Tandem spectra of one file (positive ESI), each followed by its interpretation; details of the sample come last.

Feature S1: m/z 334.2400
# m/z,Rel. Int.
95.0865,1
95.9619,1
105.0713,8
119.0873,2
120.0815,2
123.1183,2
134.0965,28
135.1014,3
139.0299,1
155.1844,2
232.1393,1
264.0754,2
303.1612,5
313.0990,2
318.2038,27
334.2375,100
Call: By mass alone: 134.0965 C9H12N+, 120.0815 C8H10N+. RT = 3.8 min

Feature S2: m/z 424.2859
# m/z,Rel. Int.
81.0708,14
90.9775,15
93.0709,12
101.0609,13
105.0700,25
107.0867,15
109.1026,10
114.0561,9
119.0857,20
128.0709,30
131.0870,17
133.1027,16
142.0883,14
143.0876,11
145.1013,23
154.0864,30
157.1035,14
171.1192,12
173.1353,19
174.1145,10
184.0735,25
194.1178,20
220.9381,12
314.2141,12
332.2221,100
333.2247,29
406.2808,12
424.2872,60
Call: By mass alone: 154.0864 C8H12NO2+, 145.1013 C11H13+, 128.0709 C6H10NO2+, 119.0857 C9H11+, 105.0700 C8H9+. RT = 4.0 min

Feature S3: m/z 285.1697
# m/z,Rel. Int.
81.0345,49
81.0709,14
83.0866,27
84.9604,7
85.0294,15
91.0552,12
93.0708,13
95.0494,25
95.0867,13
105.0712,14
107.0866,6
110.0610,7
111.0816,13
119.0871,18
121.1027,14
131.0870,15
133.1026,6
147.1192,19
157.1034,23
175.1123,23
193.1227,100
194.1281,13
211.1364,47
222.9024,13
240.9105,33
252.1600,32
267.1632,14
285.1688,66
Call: By mass alone: 95.0494 C6H7O+, 93.0708 C7H9+. RT = 4.1 min

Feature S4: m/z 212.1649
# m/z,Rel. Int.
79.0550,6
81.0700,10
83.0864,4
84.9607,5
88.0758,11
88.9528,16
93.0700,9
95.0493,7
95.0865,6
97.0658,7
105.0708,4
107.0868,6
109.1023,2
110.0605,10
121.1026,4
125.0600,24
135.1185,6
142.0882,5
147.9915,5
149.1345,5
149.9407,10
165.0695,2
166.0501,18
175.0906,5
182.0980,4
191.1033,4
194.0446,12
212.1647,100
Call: The ion is C12H22NO2+. RT = 4.2 min

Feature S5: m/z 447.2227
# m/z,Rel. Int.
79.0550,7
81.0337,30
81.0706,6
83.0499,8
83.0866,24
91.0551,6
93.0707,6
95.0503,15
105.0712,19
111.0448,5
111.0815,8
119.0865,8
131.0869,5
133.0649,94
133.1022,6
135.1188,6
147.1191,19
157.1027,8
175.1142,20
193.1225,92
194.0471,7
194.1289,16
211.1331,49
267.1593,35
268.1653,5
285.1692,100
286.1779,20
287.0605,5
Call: Best ion formula, uncertain: C21H35O10+. Estimated probability 0.84. RT = 4.2 min.
Peaks: 285.1692 C15H25O5+ loss of C6H10O5; 267.1593 C15H23O4+ loss of C6H12O6; 211.1331 C12H19O3+; 193.1225 C12H17O2+; 133.1022 C10H13+; 133.0649 C9H9O+; 119.0865 C9H11+; 111.0815 C7H11O+; 111.0448 C6H7O2+; 93.0707 C7H9+; 91.0551 C7H7+; 83.0866 C6H11+; 83.0499 C5H7O+; 81.0706 C6H9+; 81.0337 C5H5O+; 79.0550 C6H7+

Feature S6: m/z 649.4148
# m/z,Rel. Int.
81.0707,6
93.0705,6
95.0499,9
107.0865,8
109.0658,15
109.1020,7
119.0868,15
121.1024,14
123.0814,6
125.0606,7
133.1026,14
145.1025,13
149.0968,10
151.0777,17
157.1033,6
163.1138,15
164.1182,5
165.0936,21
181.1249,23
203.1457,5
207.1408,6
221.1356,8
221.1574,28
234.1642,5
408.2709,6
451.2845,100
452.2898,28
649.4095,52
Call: By mass alone: 149.0968 C10H13O+, 125.0606 C7H9O2+, 109.1020 C8H13+, 95.0499 C6H7O+, 93.0705 C7H9+, 81.0707 C6H9+. RT = 4.3 min

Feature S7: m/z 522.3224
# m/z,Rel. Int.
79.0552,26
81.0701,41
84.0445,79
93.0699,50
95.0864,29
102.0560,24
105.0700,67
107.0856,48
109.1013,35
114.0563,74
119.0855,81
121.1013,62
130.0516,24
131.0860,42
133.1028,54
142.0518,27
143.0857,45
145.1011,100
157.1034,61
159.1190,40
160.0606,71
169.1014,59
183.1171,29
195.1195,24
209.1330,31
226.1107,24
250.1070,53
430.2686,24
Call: By mass alone: 169.1014 C13H13+, 145.1011 C11H13+, 143.0857 C11H11+, 131.0860 C10H11+, 119.0855 C9H11+, 109.1013 C8H13+, 107.0856 C8H11+, 105.0700 C8H9+, 95.0864 C7H11+, 93.0699 C7H9+, 84.0445 C4H6NO+, 81.0701 C6H9+. Often a marker: 84.0445 (glutamate or glutamine fragment); isomers are possible. Tentative formulas, best first: C32H44NO5+, score 0.49. RT = 4.6 min

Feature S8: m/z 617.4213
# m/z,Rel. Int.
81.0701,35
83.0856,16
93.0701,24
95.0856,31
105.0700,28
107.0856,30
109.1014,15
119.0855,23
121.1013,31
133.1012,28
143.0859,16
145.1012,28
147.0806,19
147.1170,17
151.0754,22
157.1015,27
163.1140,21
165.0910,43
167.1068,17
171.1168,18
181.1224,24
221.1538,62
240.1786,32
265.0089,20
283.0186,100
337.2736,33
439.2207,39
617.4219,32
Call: Best ion formula, uncertain: C40H57O5+. Another ion of the same compound would help confirm this. Estimated probability 0.57. RT = 4.9 min.
Peaks: 617.4219 precursor; 337.2736 C21H37O3+; 221.1538 C14H21O2+; 181.1224 C11H17O2+; 171.1168 C13H15+; 167.1068 C10H15O2+; 165.0910 C10H13O2+; 157.1015 C12H13+; 151.0754 C9H11O2+; 147.1170 C11H15+; 147.0806 C10H11O+; 145.1012 C11H13+; 143.0859 C11H11+; 133.1012 C10H13+; 119.0855 C9H11+; 109.1014 C8H13+; 107.0856 C8H11+; 105.0700 C8H9+; 95.0856 C7H11+; 93.0701 C7H9+; 83.0856 C6H11+; 81.0701 C6H9+

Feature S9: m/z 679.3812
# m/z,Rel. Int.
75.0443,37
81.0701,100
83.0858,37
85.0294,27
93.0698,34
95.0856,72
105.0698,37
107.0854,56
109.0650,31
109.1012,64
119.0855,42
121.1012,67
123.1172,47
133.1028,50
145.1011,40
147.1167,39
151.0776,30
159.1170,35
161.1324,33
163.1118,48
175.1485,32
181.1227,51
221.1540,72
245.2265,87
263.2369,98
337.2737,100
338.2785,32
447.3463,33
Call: By mass alone: 161.1324 C12H17+, 159.1170 C12H15+, 147.1167 C11H15+, 145.1011 C11H13+, 123.1172 C9H15+, 119.0855 C9H11+, 109.1012 C8H13+, 109.0650 C7H9O+, 107.0854 C8H11+, 105.0698 C8H9+, 95.0856 C7H11+, 93.0698 C7H9+, 83.0858 C6H11+, 81.0701 C6H9+, 75.0443 C3H7O2+. Tentative formulas, best first: C40H55O9+, score 0.17; C35H55N2O11+, score 0.14; C38H56NaO9+, score 0.09. RT = 5.0 min

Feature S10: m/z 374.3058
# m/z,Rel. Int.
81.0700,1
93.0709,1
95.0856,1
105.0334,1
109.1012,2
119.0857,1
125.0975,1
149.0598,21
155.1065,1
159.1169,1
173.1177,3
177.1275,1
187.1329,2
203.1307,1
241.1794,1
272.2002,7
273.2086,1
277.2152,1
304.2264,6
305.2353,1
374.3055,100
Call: Best ion formula, uncertain: C24H40NO2+. Estimated probability 0.63. RT = 5.0 min.
Peaks: 374.3055 precursor; 304.2264 C19H30NO2+ loss of C5H10; 277.2152 C18H29O2+ loss of C6H11N; 272.2002 C18H26NO+ loss of C6H14O; 177.1275 C12H17O+ loss of C12H23NO; 159.1169 C12H15+; 155.1065 C9H15O2+; 149.0598 C9H9O2+; 119.0857 C9H11+; 109.1012 C8H13+; 105.0334 C7H5O+; 95.0856 C7H11+; 93.0709 C7H9+; 81.0700 C6H9+

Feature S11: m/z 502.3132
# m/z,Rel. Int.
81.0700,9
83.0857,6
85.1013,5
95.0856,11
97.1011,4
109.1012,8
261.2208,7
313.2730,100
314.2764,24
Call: A weak lead: LPG 16:0, C22H45O9P, [M+NH4]+. Estimated probability 0.52. RT = 5.1 min.
Peaks: 313.2730 C19H37O3+ loss of C3H12NO6P; 261.2208 C18H29O+; 109.1012 C8H13+; 97.1011 C7H13+; 95.0856 C7H11+; 85.1013 C6H13+; 83.0857 C6H11+; 81.0700 C6H9+

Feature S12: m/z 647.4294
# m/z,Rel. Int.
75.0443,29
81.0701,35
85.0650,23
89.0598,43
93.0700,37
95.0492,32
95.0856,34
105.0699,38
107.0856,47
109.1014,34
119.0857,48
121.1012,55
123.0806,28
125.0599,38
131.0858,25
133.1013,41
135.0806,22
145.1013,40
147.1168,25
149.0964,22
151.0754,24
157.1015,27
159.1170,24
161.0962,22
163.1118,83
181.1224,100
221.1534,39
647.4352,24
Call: By mass alone: 159.1170 C12H15+, 157.1015 C12H13+, 149.0964 C10H13O+, 147.1168 C11H15+, 145.1013 C11H13+, 135.0806 C9H11O+, 133.1013 C10H13+, 131.0858 C10H11+, 125.0599 C7H9O2+, 123.0806 C8H11O+, 119.0857 C9H11+, 109.1014 C8H13+, 107.0856 C8H11+, 105.0699 C8H9+, 95.0856 C7H11+, 95.0492 C6H7O+, 93.0700 C7H9+, 89.0598 C4H9O2+, 85.0650 C5H9O+, 81.0701 C6H9+, 75.0443 C3H7O2+. Often a marker: 89.0598 (polyethylene glycol unit); isomers are possible. Tentative formulas, best first: C41H59O6+, score 0.31. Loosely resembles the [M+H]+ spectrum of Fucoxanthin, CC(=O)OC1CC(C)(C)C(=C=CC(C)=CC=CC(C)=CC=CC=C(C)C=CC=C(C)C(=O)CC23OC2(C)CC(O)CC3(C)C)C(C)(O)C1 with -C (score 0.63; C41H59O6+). RT = 5.3 min

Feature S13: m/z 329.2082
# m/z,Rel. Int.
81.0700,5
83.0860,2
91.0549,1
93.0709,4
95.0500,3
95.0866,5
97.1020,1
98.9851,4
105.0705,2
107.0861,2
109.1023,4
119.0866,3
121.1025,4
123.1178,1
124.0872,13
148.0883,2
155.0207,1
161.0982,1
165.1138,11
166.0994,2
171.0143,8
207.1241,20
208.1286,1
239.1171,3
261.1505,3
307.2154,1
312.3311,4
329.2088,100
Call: The ion is C19H30NaO3+. Another ion of the same compound would help confirm this. RT = 5.4 min

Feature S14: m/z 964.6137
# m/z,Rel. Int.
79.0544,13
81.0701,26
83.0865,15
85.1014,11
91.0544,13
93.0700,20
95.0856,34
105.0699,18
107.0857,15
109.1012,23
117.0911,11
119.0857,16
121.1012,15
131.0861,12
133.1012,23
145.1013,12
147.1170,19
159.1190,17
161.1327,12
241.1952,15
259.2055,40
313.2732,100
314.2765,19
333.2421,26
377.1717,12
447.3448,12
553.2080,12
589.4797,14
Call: By mass alone: 161.1327 C12H17+, 147.1170 C11H15+, 145.1013 C11H13+, 133.1012 C10H13+, 131.0861 C10H11+, 119.0857 C9H11+, 117.0911 C6H13O2+, 109.1012 C8H13+, 107.0857 C8H11+, 105.0699 C8H9+, 95.0856 C7H11+, 93.0700 C7H9+, 91.0544 C7H7+, 85.1014 C6H13+, 81.0701 C6H9+, 79.0544 C6H7+. RT = 5.8 min

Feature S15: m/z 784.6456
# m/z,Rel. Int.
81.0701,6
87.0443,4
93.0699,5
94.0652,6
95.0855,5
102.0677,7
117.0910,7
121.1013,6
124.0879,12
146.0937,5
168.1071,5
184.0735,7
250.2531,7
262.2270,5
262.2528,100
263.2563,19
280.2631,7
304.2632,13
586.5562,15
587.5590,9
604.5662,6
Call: By mass alone: 95.0855 C7H11+, 94.0652 C6H8N+, 93.0699 C7H9+, 81.0701 C6H9+. RT = 5.9 min

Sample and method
Sample origin: Zea mays
Instrument: Q-Exactive
Preparation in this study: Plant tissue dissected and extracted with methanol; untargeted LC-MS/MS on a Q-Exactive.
Study design: Corn tissue was incubated with Bacillus subtilis and compared with untreated control corn. Plant tissues were dissected and extracted with methanol for untargeted LC-MS/MS profiling, with samples arranged in multi-well plates.
Treatment: untreated control
Material: corn plant tissue
Extract: methanol
Title: Corn-Bacillus Interaction V
MassIVE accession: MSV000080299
